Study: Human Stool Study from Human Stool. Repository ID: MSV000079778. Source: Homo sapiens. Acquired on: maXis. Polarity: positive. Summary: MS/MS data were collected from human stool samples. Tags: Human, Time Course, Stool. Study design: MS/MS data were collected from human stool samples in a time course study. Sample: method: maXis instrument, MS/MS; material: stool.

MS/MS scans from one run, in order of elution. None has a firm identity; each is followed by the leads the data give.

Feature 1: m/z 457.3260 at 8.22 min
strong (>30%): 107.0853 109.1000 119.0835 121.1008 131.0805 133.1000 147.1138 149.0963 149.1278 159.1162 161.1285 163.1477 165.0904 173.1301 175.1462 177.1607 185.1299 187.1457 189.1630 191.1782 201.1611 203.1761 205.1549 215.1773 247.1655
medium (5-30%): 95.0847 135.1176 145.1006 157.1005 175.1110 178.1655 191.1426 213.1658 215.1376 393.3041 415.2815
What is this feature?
Best ion formula, uncertain: C29H45O4+. This scan alone may not settle the call. Much of the strong signal is not assigned to this ion.

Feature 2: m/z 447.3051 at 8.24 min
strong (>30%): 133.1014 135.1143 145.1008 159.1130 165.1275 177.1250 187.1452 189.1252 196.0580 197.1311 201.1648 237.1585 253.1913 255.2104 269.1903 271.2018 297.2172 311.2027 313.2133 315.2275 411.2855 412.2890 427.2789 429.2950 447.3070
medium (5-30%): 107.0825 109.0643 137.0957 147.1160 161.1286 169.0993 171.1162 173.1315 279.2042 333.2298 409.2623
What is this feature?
Best ion formula, uncertain: C27H43O5+. This scan alone may not settle the call. Much of the strong signal is not assigned to this ion.

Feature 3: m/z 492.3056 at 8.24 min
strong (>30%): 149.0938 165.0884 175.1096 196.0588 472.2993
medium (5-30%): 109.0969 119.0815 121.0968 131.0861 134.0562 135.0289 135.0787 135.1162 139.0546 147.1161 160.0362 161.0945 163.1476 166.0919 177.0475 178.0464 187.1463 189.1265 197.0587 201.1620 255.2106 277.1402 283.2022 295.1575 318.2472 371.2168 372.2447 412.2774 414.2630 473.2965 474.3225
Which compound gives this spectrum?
Losses from the precursor: HF to 472.2993, C6H6 to 414.2630. No formula scored well. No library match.

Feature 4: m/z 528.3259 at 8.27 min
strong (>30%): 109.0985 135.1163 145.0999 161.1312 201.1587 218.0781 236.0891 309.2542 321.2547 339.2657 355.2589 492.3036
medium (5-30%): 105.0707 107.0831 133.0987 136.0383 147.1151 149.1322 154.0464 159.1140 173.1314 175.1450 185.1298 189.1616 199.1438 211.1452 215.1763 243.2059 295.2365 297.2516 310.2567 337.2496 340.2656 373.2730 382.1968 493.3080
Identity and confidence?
Likely formula C31H45NO6 ([M+H]+, ion C31H46NO6+). Likely class: Steroids and steroid derivatives. This scan alone may not settle the call. Estimated probability 0.82.
Peak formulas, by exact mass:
m/z 105.0707 C8H9+
m/z 135.1163 C10H15+
m/z 136.0383 C7H6NO2+
m/z 145.0999 C11H13+
m/z 147.1151 C11H15+
m/z 149.1322 C11H17+
m/z 161.1312 C12H17+
m/z 173.1314 C13H17+
m/z 189.1616 C14H21+
m/z 236.0891 C12H14NO4+
m/z 309.2542 C23H33+
m/z 321.2547 C24H33+
m/z 337.2496 C24H33O+ (C7H13NO5 lost)
m/z 339.2657 C24H35O+ (C7H11NO5 lost)
m/z 340.2656 C23H34NO+ (C8H12O5 lost)
m/z 373.2730 C24H37O3+ (C7H9NO3 lost)
Structure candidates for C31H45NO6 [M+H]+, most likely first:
0.12 CC(CCC(=O)Nc1ccc(O)c(C(=O)O)c1)C1CCC2C3CCC4CC(O)CCC4(C)C3CC(O)C12C (in silico)
0.05 CC(CCC(=O)Nc1ccc(O)c(C(=O)O)c1)C1CCC2C3C(O)CC4CC(O)CCC4(C)C3CCC12C
0.83 none of these

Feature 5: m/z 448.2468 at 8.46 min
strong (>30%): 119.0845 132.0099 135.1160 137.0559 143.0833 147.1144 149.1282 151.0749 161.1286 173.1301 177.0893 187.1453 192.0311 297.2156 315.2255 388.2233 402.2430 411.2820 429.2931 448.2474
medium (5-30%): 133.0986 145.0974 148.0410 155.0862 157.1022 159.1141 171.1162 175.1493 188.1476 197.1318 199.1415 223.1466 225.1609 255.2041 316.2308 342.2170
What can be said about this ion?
Losses from the precursor: CH2O2 to 402.2430, C2H4O2 to 388.2233. No formula scored well. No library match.

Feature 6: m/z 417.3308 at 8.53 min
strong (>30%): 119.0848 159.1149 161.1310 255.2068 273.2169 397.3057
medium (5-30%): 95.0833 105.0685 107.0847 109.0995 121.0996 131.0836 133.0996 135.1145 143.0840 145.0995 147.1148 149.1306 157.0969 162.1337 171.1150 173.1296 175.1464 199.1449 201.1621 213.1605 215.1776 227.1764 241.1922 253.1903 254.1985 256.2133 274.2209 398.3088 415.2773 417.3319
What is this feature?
Best ion formula, uncertain: C27H45O3+. This scan alone may not settle the call. Much of the strong signal is not assigned to this ion.

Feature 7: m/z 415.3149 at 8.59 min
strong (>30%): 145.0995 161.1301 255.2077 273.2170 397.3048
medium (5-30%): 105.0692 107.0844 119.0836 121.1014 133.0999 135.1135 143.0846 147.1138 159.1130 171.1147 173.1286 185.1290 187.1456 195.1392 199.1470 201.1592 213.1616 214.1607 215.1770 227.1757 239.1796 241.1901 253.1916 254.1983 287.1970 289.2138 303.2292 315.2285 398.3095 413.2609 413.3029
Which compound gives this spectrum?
Losses from the precursor: H2O to 397.3048. Formula candidates: C22H43N2O5+ (score 0.75, explains 91%). If right, neutral C22H42N2O5, [M+H]+. Assuming C22H43N2O5+: peaks explained: 397.3048 C22H41N2O4+, 287.1970 C14H27N2O4+, 273.2170 C14H29N2O3+, 255.2077 C14H27N2O2+, 253.1916 C14H25N2O2+, 241.1901 C13H25N2O2+, 227.1757 C12H23N2O2+, 214.1607 C15H20N+, 201.1592 C10H21N2O2+, 199.1470 C15H19+, 195.1392 C12H19O2+, 187.1456 C9H19N2O2+, 185.1290 C9H17N2O2+, 173.1286 C8H17N2O2+, 171.1147 C8H15N2O2+, 161.1301 C7H17N2O2+, 159.1130 C7H15N2O2+, 147.1138 C6H15N2O2+, 145.0995 C11H13+, 143.0846 C11H11+, 135.1135 C5H15N2O2+, 133.0999 C10H13+, 121.1014 C9H13+, 107.0844 C8H11+, 105.0692 C8H9+. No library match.

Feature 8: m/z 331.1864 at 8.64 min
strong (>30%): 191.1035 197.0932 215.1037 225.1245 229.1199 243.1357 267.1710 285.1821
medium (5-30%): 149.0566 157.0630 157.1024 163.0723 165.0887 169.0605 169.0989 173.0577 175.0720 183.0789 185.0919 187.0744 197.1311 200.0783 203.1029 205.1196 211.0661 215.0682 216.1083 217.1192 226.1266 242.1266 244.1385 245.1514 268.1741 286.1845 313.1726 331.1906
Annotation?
Best ion formula, uncertain: C20H27O4+. This scan alone may not settle the call. Much of the strong signal is not assigned to this ion.

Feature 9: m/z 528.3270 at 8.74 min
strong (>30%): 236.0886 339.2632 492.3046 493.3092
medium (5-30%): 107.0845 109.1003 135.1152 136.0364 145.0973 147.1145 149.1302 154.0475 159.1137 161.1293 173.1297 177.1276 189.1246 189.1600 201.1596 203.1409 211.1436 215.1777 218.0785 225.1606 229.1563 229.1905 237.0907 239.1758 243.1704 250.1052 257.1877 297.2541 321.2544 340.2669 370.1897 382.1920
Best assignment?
The ion is C31H46NO6+. This scan alone may not settle the call.

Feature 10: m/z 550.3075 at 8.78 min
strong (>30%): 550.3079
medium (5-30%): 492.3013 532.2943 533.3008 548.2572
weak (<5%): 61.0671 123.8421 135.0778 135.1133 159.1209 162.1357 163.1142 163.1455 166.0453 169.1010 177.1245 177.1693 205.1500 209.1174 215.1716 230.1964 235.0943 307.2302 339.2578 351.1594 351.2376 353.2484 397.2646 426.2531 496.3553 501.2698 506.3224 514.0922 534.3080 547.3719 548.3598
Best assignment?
The ion is C31H45NNaO6+. This ion alone may not settle the call.

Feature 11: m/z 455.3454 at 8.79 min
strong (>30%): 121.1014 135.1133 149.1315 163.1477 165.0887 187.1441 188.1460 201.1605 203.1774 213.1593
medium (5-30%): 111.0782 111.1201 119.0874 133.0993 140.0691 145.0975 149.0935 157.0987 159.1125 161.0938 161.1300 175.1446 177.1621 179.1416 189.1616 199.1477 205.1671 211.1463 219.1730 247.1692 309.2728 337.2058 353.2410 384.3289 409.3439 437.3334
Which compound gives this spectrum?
Losses from the precursor: H2O to 437.3334, CH2O2 to 409.3439. No formula scored well. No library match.

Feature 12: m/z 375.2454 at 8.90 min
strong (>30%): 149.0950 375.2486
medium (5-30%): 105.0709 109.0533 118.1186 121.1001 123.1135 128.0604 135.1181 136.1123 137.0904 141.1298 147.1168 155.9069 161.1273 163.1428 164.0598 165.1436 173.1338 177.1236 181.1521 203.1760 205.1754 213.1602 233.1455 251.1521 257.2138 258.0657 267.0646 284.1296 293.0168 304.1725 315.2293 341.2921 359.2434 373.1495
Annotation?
By mass alone: 163.1428 C7H19N2O2+, 135.1181 C10H15+. No formula scored well. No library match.

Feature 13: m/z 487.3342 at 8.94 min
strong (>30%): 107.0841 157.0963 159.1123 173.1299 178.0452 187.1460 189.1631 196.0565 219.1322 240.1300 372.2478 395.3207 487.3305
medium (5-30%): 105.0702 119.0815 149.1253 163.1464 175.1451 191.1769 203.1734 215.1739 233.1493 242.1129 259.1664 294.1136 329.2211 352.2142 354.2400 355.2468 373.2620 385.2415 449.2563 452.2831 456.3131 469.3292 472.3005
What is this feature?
No formula scored well. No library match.

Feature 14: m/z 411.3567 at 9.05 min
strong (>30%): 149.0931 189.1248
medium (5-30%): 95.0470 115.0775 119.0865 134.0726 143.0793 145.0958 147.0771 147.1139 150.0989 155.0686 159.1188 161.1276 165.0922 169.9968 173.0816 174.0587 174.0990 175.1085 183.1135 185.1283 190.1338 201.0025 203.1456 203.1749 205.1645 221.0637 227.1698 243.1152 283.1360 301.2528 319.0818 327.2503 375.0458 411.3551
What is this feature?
Tentatively the lipid FA 18:1 amide of lysine (C24H46N2O3, [M+H]+). This scan alone may not settle the call. Estimated probability 0.69.
Peak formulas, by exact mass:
m/z 119.0865 C9H11+
m/z 145.0958 C6H13N2O2+
m/z 147.0771 C5H11N2O3+
m/z 147.1139 C6H15N2O2+
m/z 149.0931 C5H13N2O3+
m/z 155.0686 C8H11O3+
m/z 161.1276 C7H17N2O2+
m/z 165.0922 C10H13O2+
m/z 175.1085 C7H15N2O3+
m/z 183.1135 C9H15N2O2+
m/z 185.1283 C9H17N2O2+
m/z 189.1248 C8H17N2O3+
m/z 203.1749 C10H23N2O2+
m/z 301.2528 C21H33O+ (C3H14N2O2 lost)
m/z 411.3551 precursor

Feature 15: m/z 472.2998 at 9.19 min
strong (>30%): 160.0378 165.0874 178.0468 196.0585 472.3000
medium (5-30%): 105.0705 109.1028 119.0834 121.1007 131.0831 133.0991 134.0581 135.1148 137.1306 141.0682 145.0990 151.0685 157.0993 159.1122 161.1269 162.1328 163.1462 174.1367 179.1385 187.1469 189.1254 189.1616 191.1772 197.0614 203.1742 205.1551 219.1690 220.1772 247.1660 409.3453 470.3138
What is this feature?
Best ion formula, uncertain: C28H42NO5+. This scan alone may not settle the call. Estimated probability 0.72.
Peak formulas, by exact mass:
m/z 105.0705 C8H9+
m/z 109.1028 C8H13+
m/z 121.1007 C9H13+
m/z 137.1306 C10H17+
m/z 141.0682 C11H9+
m/z 157.0993 C12H13+
m/z 160.0378 C9H6NO2+
m/z 187.1469 C14H19+
m/z 189.1254 C13H17O+
m/z 189.1616 C14H21+
m/z 191.1772 C14H23+
m/z 196.0585 C9H10NO4+
